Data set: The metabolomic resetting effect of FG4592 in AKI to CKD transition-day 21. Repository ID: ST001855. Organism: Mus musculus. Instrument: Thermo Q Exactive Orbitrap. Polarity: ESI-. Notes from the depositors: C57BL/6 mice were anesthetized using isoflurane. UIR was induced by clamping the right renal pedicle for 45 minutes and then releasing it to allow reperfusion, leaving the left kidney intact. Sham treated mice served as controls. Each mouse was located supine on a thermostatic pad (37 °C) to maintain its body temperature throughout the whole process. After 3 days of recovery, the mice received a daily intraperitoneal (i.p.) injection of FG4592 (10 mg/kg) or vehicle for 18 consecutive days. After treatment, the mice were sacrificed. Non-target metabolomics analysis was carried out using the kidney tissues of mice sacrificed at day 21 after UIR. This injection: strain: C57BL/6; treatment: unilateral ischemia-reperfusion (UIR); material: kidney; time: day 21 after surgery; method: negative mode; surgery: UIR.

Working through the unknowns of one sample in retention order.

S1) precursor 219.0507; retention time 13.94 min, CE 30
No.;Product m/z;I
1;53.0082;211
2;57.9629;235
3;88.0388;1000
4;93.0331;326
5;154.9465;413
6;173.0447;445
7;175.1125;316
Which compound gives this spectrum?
Losses from the precursor: CH2O2 to 173.0447. Peaks explained: 173.0447 C7H9O5-, 93.0331 C6H5O-. Ion formula probably C8H11O7-.

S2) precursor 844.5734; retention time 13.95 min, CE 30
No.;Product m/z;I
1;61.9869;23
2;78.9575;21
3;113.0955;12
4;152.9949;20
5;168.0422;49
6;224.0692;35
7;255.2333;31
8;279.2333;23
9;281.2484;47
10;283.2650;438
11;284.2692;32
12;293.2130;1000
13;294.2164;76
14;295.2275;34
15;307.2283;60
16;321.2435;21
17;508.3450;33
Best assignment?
Ion C45H83NO11P-, likely [M+HCOO]- of C44H82NO9P; structure open. Estimated probability 0.82.

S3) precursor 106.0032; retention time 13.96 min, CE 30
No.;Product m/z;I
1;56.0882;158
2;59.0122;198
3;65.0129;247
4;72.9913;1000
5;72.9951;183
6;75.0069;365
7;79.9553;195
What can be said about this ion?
Formula: undetermined. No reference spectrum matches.

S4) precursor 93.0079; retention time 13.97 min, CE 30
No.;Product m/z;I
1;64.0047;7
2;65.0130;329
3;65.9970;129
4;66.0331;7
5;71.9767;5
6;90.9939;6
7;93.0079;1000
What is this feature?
Losses from the precursor: HCN to 65.9970, CO to 65.0130. Ion C4HN2O-, likely [M-H]- of C4H2N2O; structure open. This scan alone may not settle the call. Estimated probability 0.91.
Possible structures for C4H2N2O [M-H]- (probability): 2-(hydroxymethylidene)propanedinitrile, N#CC(C#N)=CO: 0.46; other: 0.54

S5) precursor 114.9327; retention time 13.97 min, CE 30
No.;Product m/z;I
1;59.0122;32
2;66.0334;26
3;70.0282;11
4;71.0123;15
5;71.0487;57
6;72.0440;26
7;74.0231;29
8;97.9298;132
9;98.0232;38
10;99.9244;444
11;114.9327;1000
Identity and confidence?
Formula: undetermined. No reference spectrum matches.

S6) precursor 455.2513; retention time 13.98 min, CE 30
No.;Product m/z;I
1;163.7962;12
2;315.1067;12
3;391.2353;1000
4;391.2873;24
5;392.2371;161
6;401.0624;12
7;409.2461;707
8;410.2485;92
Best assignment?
Losses from the precursor: CH2O2 to 409.2461, CH2O2 + H2O to 391.2353. Formula: undetermined. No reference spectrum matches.

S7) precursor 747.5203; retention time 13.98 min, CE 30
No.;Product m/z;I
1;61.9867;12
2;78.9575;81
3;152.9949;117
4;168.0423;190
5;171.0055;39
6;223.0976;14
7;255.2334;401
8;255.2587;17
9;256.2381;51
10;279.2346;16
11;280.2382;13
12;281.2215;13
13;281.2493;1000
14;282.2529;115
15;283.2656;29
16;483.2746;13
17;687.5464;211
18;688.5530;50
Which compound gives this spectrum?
Peaks explained: 255.2334 C16H31O2-, 152.9949 C3H6O5P-. Ion formula C40H76O10P-; adduct and structure open.

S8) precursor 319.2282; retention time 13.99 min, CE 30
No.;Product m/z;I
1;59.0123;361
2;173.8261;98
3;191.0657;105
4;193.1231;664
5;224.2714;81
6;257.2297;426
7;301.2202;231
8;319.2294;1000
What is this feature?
Low-mass fragments fit 59.0123 C2H3O2-. Ranked ion formulas (unconfirmed): C17H35O3S- 0.24. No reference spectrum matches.

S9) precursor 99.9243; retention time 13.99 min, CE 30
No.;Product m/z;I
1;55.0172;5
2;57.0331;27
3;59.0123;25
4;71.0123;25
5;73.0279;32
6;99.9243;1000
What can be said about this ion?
Formula: undetermined. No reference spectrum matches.

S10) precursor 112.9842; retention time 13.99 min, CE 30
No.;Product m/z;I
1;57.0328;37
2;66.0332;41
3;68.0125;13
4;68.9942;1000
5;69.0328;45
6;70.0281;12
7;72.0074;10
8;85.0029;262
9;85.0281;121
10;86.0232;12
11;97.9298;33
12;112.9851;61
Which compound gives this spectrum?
Losses from the precursor: CO2 to 68.9942. Likely Trifluoroacetic acid, O=C(O)C(F)(F)F (C2HF3O2, [M-H]-). This scan alone may not settle the call. Estimated probability 0.77.
Possible structures for C2HF3O2 [M-H]- (probability): Trifluoroacetic acid, O=C(O)C(F)(F)F: 0.77; other: 0.23

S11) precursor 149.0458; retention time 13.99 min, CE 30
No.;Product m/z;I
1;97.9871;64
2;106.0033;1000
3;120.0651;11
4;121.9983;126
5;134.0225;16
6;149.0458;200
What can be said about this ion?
Ion formula probably C5H9O5-. Another ion of the same compound would help confirm this. Some main peaks are unassigned, so the spectrum may be mixed.

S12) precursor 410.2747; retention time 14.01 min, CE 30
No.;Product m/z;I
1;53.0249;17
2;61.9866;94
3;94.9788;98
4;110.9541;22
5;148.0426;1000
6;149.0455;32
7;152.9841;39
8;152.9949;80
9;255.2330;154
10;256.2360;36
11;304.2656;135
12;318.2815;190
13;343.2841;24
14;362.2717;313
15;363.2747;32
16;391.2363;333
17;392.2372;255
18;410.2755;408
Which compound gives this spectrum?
Losses from the precursor: CH4S to 362.2717. Fragment formulas: 255.2330 C16H31O2-, 148.0426 C5H10NO2S-, 94.9788 CH3O3S-. A weak lead: FA 18:2 amide of methionine, C23H41NO3S, [M-H]-. Estimated probability 0.62.

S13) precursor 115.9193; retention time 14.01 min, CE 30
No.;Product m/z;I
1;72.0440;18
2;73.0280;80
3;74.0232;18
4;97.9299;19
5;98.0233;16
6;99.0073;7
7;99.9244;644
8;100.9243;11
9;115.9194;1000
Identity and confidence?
Reads as inorganic or metal-containing ion. Estimated probability 0.80. The spectrum may be mixed.

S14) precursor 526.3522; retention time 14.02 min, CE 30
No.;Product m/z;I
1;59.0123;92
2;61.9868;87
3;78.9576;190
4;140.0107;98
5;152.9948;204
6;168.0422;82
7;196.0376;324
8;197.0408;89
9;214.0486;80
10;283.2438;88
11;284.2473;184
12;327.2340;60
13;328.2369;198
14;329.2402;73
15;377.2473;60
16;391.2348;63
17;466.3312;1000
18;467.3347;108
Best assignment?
Losses from the precursor: C2H4O2 to 466.3312. Ion formula C25H53NO8P-; adduct and structure open. This scan alone may not settle the call.

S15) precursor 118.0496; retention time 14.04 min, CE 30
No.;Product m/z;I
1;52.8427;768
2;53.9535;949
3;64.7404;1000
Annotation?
Ion formula probably C4H8NO3-. This scan alone may not settle the call. Some main peaks are unassigned, so the spectrum may be mixed. The spectrum may be mixed.

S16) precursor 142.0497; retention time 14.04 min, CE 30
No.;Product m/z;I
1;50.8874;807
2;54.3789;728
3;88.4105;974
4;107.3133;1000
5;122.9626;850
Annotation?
Reads as inorganic or metal-containing ion. This scan alone may not settle the call. Estimated probability 0.78. The spectrum may be mixed.

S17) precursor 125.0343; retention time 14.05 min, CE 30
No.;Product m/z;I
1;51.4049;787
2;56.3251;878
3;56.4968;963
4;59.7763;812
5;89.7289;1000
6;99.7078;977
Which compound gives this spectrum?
Ion formula probably C5H5N2O2-. This scan alone may not settle the call. Some main peaks are unassigned, so the spectrum may be mixed.
